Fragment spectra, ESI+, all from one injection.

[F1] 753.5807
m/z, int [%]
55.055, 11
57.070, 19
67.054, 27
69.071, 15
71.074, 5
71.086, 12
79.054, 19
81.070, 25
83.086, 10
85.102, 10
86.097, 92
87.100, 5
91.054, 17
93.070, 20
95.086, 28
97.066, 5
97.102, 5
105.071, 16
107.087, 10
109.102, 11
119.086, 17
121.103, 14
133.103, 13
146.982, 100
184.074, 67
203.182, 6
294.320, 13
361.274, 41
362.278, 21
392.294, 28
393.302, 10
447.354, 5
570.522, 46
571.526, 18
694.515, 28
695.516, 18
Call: Fragments with one fitting formula: 119.086 C9H11+, 97.102 C7H13+, 97.066 C6H9O+, 95.086 C7H11+, 93.070 C7H9+, 91.054 C7H7+, 86.097 C5H12N+, 85.102 C6H13+, 83.086 C6H11+, 81.070 C6H9+, 79.054 C6H7+, 71.086 C5H11+, 69.071 C5H9+, 67.054 C5H7+, 57.070 C4H9+, 55.055 C4H7+. Possible markers: 91.054 (benzyl or tropylium). RT 7.3 min.

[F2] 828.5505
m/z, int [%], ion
55.055, 2, 
57.070, 9, C4H9+
67.054, 7, C5H7+
69.071, 2, 
71.073, 6, 
71.086, 6, C5H11+
79.054, 6, C6H7+
81.070, 8, C6H9+
83.086, 3, 
85.102, 3, 
86.096, 75, C5H12N+
87.100, 5, 
91.054, 7, C7H7+
93.070, 4, C7H9+
95.085, 8, C7H11+
105.071, 4, 
107.087, 2, 
109.102, 3, 
117.071, 3, 
119.087, 2, 
123.118, 2, 
125.001, 3, 
131.087, 3, 
146.982, 100, C2H5NaO4P+
147.987, 2, 
184.050, 2, 
184.073, 73, 
185.080, 3, 
623.514, 3, 
645.484, 25, 
646.489, 14, 
769.474, 7, C43H71NaO8P+ loss of C3H9N
770.497, 4, 
Call: Ion C46H80NNaO8P+, likely [M+Na]+ of C46H80NO8P; structure open. RT 7.3 min.

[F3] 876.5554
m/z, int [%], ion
57.071, 2, 
60.082, 3, 
67.055, 3, 
71.074, 2, 
71.086, 3, 
81.070, 5, C6H9+
83.086, 3, 
86.096, 35, C5H12N+
95.085, 4, C7H11+
109.102, 2, 
125.000, 5, 
146.982, 55, C2H5NaO4P+
184.051, 3, 
184.073, 100, 
185.077, 5, 
603.544, 3, 
625.518, 7, 
626.523, 4, 
749.523, 3, 
808.584, 5, 
809.604, 3, 
Call: Tentative composition C50H80NNaO8P+. This ion alone may not settle the call. RT 7.3 min.

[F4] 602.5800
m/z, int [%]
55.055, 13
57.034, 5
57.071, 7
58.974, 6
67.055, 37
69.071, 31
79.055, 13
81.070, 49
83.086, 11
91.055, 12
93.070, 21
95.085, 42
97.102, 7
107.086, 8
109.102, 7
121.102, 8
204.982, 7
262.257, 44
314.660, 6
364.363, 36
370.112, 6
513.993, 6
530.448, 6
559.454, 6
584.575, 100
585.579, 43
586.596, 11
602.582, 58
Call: Fragments with one fitting formula: 107.086 C8H11+, 97.102 C7H13+, 95.085 C7H11+, 93.070 C7H9+, 91.055 C7H7+, 83.086 C6H11+, 81.070 C6H9+, 79.055 C6H7+, 69.071 C5H9+, 67.055 C5H7+, 57.071 C4H9+, 57.034 C3H5O+, 55.055 C4H7+. RT 7.3 min.

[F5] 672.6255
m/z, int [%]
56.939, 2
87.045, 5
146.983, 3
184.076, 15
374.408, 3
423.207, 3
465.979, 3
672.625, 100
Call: Fragments with one fitting formula: 87.045 C4H7O2+. Candidate ion formulas, none certain: C44H82NO3+, score 0.18. RT 7.3 min.

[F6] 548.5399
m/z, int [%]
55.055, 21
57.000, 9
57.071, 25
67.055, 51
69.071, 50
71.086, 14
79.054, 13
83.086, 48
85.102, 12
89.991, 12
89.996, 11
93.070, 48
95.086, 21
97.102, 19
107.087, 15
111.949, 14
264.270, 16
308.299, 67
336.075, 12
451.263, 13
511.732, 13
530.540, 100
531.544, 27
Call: Fragments with one fitting formula: 97.102 C7H13+, 95.086 C7H11+, 93.070 C7H9+, 85.102 C6H13+, 83.086 C6H11+, 79.054 C6H7+, 71.086 C5H11+, 69.071 C5H9+, 67.055 C5H7+, 57.071 C4H9+, 55.055 C4H7+. RT 7.4 min.

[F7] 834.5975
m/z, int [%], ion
57.070, 6, C4H9+
67.055, 5, C5H7+
69.070, 4, 
71.073, 4, 
71.086, 6, C5H11+
79.054, 3, 
81.070, 7, C6H9+
83.086, 3, 
85.101, 4, C6H13+
86.096, 61, C5H12N+
87.100, 3, 
93.070, 5, C7H9+
95.085, 7, C7H11+
97.101, 2, 
107.085, 3, 
109.101, 4, 
121.101, 3, 
125.000, 3, 
146.982, 100, C2H5NaO4P+
147.985, 2, 
184.073, 40, 
185.077, 3, 
629.547, 3, 
651.529, 13, 
652.533, 6, 
775.526, 3, 
776.535, 2, 
834.596, 2, C46H86NNaO8P+ precursor
Call: Ion C46H86NNaO8P+, likely [M+Na]+ of C46H86NO8P; structure open. Class: Glycerophospholipids. RT 7.5 min.

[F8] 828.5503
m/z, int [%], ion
57.070, 5, C4H9+
67.055, 6, C5H7+
69.071, 3, 
71.073, 6, 
71.086, 5, C5H11+
79.054, 5, C6H7+
81.070, 7, C6H9+
83.086, 3, 
85.102, 3, 
86.096, 73, C5H12N+
87.101, 4, 
91.054, 6, C7H7+
93.070, 5, C7H9+
95.085, 9, C7H11+
105.071, 3, 
109.102, 3, 
117.071, 3, 
119.087, 3, 
125.001, 4, 
131.087, 3, 
146.982, 100, C2H5NaO4P+
184.050, 3, 
184.073, 90, 
185.078, 5, 
441.243, 2, 
645.485, 28, 
646.488, 14, 
647.501, 2, 
769.477, 7, C43H71NaO8P+ loss of C3H9N
770.484, 6, 
Call: Tentative composition C46H80NNaO8P+. Class: Glycerophospholipids. RT 7.5 min.

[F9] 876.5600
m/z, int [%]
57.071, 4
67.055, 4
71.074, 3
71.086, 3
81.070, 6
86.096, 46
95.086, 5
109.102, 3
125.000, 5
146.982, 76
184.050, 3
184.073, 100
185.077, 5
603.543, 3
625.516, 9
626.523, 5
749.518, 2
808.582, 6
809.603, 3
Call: Fragments with one fitting formula: 95.086 C7H11+, 86.096 C5H12N+, 81.070 C6H9+. RT 7.5 min.

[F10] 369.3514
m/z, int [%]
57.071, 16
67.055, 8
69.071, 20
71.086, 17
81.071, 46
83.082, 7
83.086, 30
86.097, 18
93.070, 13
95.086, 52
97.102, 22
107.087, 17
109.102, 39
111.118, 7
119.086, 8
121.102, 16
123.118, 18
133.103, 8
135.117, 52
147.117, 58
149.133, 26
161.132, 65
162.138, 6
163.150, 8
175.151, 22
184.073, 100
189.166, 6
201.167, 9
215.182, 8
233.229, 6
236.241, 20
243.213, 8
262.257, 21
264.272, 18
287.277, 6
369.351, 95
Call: Fragments with one fitting formula: 161.132 C12H17+, 149.133 C11H17+, 147.117 C11H15+, 135.117 C10H15+, 119.086 C9H11+, 111.118 C8H15+, 97.102 C7H13+, 95.086 C7H11+, 93.070 C7H9+, 86.097 C5H12N+, 83.086 C6H11+, 81.071 C6H9+, 71.086 C5H11+, 69.071 C5H9+, 67.055 C5H7+, 57.071 C4H9+. RT 7.5 min.

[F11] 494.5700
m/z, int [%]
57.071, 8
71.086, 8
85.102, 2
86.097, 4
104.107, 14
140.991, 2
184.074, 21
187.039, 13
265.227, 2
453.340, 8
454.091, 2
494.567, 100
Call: Fragments with one fitting formula: 104.107 C5H14NO+, 86.097 C5H12N+, 85.102 C6H13+, 71.086 C5H11+, 57.071 C4H9+. Possible markers: 104.107 (choline). RT 7.6 min.

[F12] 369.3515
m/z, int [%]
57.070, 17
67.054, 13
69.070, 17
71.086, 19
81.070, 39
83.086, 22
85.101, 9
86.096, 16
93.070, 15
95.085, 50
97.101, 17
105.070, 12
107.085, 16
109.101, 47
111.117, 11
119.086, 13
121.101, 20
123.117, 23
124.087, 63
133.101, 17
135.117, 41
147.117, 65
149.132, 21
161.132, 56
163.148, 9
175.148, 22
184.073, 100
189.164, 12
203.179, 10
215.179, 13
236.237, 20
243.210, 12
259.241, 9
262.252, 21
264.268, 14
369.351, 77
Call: Fragments with one fitting formula: 163.148 C12H19+, 161.132 C12H17+, 149.132 C11H17+, 147.117 C11H15+, 135.117 C10H15+, 133.101 C10H13+, 123.117 C9H15+, 121.101 C9H13+, 119.086 C9H11+, 111.117 C8H15+, 109.101 C8H13+, 107.085 C8H11+, 105.070 C8H9+, 97.101 C7H13+, 95.085 C7H11+, 93.070 C7H9+, 86.096 C5H12N+, 85.101 C6H13+, 83.086 C6H11+, 81.070 C6H9+, 71.086 C5H11+, 69.070 C5H9+, 67.054 C5H7+, 57.070 C4H9+. RT 7.7 min.

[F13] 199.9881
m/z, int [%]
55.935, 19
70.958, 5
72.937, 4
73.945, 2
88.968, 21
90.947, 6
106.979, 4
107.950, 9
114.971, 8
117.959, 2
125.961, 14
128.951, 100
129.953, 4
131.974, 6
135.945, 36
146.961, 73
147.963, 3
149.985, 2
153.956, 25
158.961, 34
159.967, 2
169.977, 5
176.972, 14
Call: Reads as inorganic or metal-containing ion. RT 7.8 min.

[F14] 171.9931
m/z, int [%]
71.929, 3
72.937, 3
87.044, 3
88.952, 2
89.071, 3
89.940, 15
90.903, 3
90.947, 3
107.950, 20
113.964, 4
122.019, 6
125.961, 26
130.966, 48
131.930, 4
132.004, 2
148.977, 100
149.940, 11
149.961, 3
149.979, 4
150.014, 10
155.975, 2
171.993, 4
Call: Reads as inorganic or metal-containing ion. RT 7.8 min.

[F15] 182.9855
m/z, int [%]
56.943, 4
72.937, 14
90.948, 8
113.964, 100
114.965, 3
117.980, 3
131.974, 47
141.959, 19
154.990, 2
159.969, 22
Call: Reads as inorganic or metal-containing ion. RT 7.9 min.

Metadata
Source: Homo sapiens
Instrument: Q Exactive
Preparation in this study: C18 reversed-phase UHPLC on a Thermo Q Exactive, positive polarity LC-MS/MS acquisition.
Method: C18 RP-UHPLC, positive mode, Q Exactive
Material: blood plasma
Project: ONR HumanStudy
Tags: Sleep
Repository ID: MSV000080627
